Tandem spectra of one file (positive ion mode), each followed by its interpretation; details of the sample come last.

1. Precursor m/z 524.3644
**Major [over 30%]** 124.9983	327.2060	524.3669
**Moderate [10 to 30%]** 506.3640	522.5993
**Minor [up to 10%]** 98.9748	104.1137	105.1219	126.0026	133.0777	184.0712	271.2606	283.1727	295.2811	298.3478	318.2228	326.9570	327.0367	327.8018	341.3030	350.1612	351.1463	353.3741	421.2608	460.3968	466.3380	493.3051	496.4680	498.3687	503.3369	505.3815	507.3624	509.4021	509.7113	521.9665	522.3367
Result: Tentative composition C26H55NO7P+. It comes off at 644 s.

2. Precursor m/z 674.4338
**Major [over 30%]** 674.4343 [C35H65NO9P+ precursor]
**Moderate [10 to 30%]** 124.9982 [C2H6O4P+]
**Minor [up to 10%]** 86.0947	87.0409	98.9757	104.1198	123.0810 [C8H11O+]	143.0042	184.0602 [C8H10NO4+]	184.1350	308.3042	309.1846 [C21H25O2+]	323.1821 [C18H27O5+]	338.1023	342.1708 [C20H24NO4+]	453.3213 [C26H45O6+]	491.1150	497.3368 [C28H50O5P+]	502.3130 [C22H49NO9P+]	504.2580	530.4244	531.4922	533.4067 [C33H58O3P+]	558.3251 [C29H51O8P+•]	631.5308	657.3661	659.4150 [C34H62NO9P+•]	668.3853	671.3636	671.5903	672.3838
Result: Tentative composition C35H65NO9P+. This scan alone may not settle the call. It comes off at 641 s.

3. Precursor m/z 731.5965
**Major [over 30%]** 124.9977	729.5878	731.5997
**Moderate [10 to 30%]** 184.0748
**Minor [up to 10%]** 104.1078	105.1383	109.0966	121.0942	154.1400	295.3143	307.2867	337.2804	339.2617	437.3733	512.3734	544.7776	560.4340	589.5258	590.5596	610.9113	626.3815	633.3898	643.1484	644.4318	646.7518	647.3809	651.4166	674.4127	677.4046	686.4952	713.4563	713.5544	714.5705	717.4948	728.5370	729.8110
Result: Tentative composition C41H84N2O6P+. It comes off at 647 s.

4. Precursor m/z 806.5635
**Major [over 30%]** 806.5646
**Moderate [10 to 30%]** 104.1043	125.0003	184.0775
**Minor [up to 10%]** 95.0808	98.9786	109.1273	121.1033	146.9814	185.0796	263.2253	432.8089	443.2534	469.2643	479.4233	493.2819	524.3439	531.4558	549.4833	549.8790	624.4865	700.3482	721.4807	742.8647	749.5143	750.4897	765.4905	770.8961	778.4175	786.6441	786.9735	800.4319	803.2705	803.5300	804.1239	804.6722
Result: Composition C46H81NO8P+; not identified further. It comes off at 646 s.

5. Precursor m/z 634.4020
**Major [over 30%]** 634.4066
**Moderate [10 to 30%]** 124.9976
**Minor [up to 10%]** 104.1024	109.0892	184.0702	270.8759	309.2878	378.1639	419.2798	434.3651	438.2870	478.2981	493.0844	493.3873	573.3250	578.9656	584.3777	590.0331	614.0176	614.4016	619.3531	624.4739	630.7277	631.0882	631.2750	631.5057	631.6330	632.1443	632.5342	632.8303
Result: Tentative composition C32H61NO9P+. It comes off at 619 s.

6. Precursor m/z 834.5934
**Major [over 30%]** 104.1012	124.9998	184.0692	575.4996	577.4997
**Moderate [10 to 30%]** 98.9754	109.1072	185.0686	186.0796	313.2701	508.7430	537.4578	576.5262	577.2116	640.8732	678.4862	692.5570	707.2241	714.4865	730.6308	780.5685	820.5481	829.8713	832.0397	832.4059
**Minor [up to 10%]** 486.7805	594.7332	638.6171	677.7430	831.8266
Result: Probably PC 40:6, C48H84NO8P, as [M+H]+. It comes off at 640 s.

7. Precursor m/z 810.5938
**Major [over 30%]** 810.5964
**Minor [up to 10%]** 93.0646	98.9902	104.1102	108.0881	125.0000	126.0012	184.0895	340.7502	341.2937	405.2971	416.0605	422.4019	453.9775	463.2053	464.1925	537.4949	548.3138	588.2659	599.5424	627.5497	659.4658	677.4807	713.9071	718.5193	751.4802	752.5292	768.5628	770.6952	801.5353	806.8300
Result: Tentative composition C46H85NO8P+. It comes off at 651 s.

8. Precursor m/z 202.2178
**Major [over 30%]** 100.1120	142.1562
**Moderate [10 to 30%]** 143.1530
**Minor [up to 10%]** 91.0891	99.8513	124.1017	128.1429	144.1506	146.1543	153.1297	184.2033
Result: Low-mass fragments fit 146.1543 C8H20NO+, 128.1429 C8H18N+, 100.1120 C6H14N+. No formula scored well. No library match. It comes off at 632 s.

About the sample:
Sample origin: Homo sapiens
Mass spectrometer: micrOTOF-Q II
Study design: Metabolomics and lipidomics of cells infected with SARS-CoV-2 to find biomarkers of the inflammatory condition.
Method: HPLC-MS, micrOTOF-Q II
Data set: Study on the metabolomics and lipidomics approach of cells infected by SARS-CoV-2 virus (Brazil)
Tags: mass spectrometry, metabolomics, lipidomics, SARS-CoV-2
Repository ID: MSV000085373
